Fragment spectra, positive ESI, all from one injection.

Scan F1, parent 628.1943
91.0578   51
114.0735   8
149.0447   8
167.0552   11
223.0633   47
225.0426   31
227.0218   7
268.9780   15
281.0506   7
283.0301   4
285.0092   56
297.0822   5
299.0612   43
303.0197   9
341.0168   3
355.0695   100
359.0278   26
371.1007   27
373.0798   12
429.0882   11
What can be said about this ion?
Reads as siloxane background ion. Estimated probability 0.95. Retention 11.5 min.

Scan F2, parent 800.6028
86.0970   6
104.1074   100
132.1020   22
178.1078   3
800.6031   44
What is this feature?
Ion formula probably C48H82NO8+. Retention 11.6 min.
Annotated peaks: 800.6031 C48H82NO8+ (precursor); 132.1020 C6H14NO2+; 104.1074 C5H14NO+; 86.0970 C5H12N+

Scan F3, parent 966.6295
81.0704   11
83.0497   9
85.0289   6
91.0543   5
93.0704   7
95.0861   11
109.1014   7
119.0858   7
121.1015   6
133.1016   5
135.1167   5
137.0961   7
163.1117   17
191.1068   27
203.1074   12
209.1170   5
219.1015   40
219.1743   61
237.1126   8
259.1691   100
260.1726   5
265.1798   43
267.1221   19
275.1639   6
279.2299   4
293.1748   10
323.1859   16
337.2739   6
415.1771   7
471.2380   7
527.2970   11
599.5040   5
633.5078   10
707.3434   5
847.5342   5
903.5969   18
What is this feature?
Low-mass fragments fit 137.0961 C9H13O+, 135.1167 C10H15+, 133.1016 C10H13+, 121.1015 C9H13+, 119.0858 C9H11+, 109.1014 C8H13+, 95.0861 C7H11+, 93.0704 C7H9+, 85.0289 C4H5O2+, 83.0497 C5H7O+, 81.0704 C6H9+. Retention 11.5 min.

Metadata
Instrument: Q Exactive
Run type: blank
Dataset: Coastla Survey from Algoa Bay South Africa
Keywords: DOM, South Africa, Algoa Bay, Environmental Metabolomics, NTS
